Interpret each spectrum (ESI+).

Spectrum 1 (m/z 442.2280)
strong (>30%): 70.0647 [C4H8N+] 286.1390 [C12H20N3O5+ (loss of C7H12N2O2)]
medium (5-30%): 155.0811 [C7H11N2O2+] 189.0865 [C7H13N2O4+] 343.1598 [C14H23N4O6+ (loss of C5H9NO)]
weak (<5%): 72.0807 85.0279 127.0863 [C6H11N2O+] 270.1450
-> Ion C19H32N5O7+, likely [M+H]+ of C19H31N5O7; structure open. Class: Polypeptides. A better scan would help confirm this. Confidence 0.92. RT 30 s.
Possible structures for C19H31N5O7 [M+H]+ (probability): CC(NC(=O)C1CCCN1C(=O)CN)C(=O)N1CCCC1C(=O)NC(C(=O)O)C(C)O 0.19; CC(N)C(=O)N1CCCC1C(=O)NCC(=O)N1CCCC1C(=O)NC(C(=O)O)C(C)O (in silico) 0.13; CC(NC(=O)C1CCCN1C(=O)C1CCCN1C(=O)CN)C(=O)NC(C(=O)O)C(C)O 0.04; none of these 0.64

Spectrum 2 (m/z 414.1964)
strong (>30%): 70.0649 [C4H8N+] 189.0866 [C7H13N2O4+] 286.1393 [C12H20N3O5+ (loss of C5H8N2O2)]
medium (5-30%): 127.0858 [C6H11N2O+] 155.0801 [C7H11N2O2+] 226.1191 [C10H16N3O3+ (loss of C7H12N2O4)] 234.0966
weak (<5%): 185.0910
-> Ion C17H28N5O7+, likely [M+H]+ of C17H27N5O7; structure open. Confidence 0.89. RT 26 s.

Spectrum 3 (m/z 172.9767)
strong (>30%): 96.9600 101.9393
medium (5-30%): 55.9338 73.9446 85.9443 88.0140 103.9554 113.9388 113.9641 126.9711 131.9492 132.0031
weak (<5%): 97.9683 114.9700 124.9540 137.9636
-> Reads as inorganic or metal-containing ion. Confidence 0.80. RT 17 s.

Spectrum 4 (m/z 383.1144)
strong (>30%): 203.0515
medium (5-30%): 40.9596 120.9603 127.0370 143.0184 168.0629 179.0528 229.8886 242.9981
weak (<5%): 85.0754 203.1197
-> Losses from the precursor: C6H12O6 to 203.0515. Formula: undetermined. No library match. RT 19 s.

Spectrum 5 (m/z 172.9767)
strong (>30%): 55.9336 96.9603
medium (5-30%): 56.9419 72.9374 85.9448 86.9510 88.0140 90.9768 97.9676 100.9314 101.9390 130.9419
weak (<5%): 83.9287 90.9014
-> Reads as inorganic or metal-containing ion. Confidence 0.80. RT 17 s.

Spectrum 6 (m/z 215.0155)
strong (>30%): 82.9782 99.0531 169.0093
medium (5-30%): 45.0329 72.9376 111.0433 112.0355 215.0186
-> Composition C6H8NaO7+; not identified further. A better scan would help confirm this. Much of the strong signal is not assigned to this ion. RT 24 s.

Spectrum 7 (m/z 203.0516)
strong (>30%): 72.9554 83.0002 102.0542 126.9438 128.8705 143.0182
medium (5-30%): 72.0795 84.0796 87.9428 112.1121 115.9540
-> Formula: undetermined. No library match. RT 19 s.

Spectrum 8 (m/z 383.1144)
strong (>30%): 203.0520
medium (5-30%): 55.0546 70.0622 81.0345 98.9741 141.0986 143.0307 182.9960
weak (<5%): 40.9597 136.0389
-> Losses from the precursor: C6H12O6 to 203.0520. Formula: undetermined. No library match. RT 21 s.

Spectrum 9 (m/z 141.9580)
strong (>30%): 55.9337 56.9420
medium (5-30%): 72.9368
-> Reads as inorganic or metal-containing ion. Confidence 0.80. RT 18 s.

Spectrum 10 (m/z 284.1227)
strong (>30%): 220.1066 [C11H14N3O2+ (loss of CH2O2 + H2O)] 238.1178 [C11H16N3O3+ (loss of CH2O2)] 248.1019 [C12H14N3O3+ (loss of 2 H2O)] 266.1126 [C12H16N3O4+ (loss of H2O)] 284.1232 [C12H18N3O5+ precursor]
medium (5-30%): 70.0647 [C4H8N+] 164.0807 [C8H10N3O+ (loss of C4H8O4)] 176.0813 [C9H10N3O+ (loss of C3H8O4)] 178.0968 [C9H12N3O+ (loss of C3H6O4)] 198.0871 [C8H12N3O3+ (loss of C4H6O2)] 202.0972 [C11H12N3O+ (loss of CH6O4)] 210.0876 [C9H12N3O3+ (loss of C3H6O2)] 222.0872 [C10H12N3O3+ (loss of C2H6O2)] 224.1024 [C10H14N3O3+ (loss of C2H4O2)] 236.1016 [C11H14N3O3+ (loss of CH4O2)] 256.1283 [C11H18N3O4+ (loss of CO)]
weak (<5%): 141.0658 [C6H9N2O2+ (loss of C6H9NO3)] 158.0928 [C6H12N3O2+ (loss of C6H6O3)]
-> Ion C12H18N3O5+, likely [M+H]+ of C12H17N3O5; structure open. Confidence 0.74. RT 29 s.

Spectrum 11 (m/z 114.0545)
strong (>30%): 43.0172 [C2H3O+ (loss of C3H5NO)] 44.0123 [CH2NO+ (loss of C4H6O)] 44.0487 [C2H6N+ (loss of C3H2O2)]
medium (5-30%): 41.0383 [C3H5+ (loss of C2H3NO2)] 42.0327 [C2H4N+ (loss of C3H4O2)] 43.0400 55.9327 57.9327 71.0114 [C3H3O2+ (loss of C2H5N)] 72.9359
-> Ion C5H8NO2+, likely [M+H]+ of C5H7NO2; structure open. Confidence 0.84. RT 27 s.
Possible structures for C5H7NO2 [M+H]+ (probability): 3,4-dihydro-2H-1,4-oxazepin-5-one, O=C1C=COCCN1 0.16; piperidine-2,4-dione, O=C1CCNC(=O)C1 0.03; none of these 0.81

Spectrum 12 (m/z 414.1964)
strong (>30%): 286.1394 [C12H20N3O5+ (loss of C5H8N2O2)] 414.1965 [C17H28N5O7+ precursor]
medium (5-30%): 70.0648 [C4H8N+] 155.0809 [C7H11N2O2+] 226.1176 [C10H16N3O3+ (loss of C7H12N2O4)]
weak (<5%): 183.0753 189.0867 [C7H13N2O4+] 234.0949 [C9H16NO6+ (loss of C8H12N4O)] 270.1065 281.1266 339.1640 [C15H23N4O5+ (loss of C2H5NO2)] 343.1194 343.1646
-> Ion C17H28N5O7+, likely [M+H]+ of C17H27N5O7; structure open. A better scan would help confirm this. Confidence 0.88. RT 26 s.

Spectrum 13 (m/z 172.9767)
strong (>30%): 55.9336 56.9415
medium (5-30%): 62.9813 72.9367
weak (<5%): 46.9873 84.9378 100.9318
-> Reads as inorganic or metal-containing ion. Confidence 0.80. RT 18 s.

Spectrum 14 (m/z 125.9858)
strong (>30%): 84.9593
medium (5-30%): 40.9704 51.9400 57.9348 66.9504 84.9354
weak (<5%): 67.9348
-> Reads as inorganic or metal-containing ion. Confidence 0.80. RT 18 s.

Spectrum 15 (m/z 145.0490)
strong (>30%): 41.0387 [C3H5+ (loss of C3H4O4)] 43.0173 [C2H3O+ (loss of C4H6O3)] 53.0380 [C4H5+ (loss of C2H4O4)] 55.0175 [C3H3O+ (loss of C3H6O3)] 62.9286 62.9811 69.0332 [C4H5O+ (loss of C2H4O3)] 71.0234
medium (5-30%): 43.0695 45.0331 [C2H5O+ (loss of C4H4O3)] 56.9637 61.0268 [C2H5O2+ (loss of C4H4O2)] 62.9909 109.0303
-> Composition C6H9O4+; not identified further. Confidence 0.94. RT 28 s.

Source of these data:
Organism or sample type: Penicillium atrosanguineum
Instrument: 6545 Q-TOF LC/MS
Sample: strain: 34669; extract: methanol 1:1; time: 11 days; genotype: wild type; medium: MEA
Dataset: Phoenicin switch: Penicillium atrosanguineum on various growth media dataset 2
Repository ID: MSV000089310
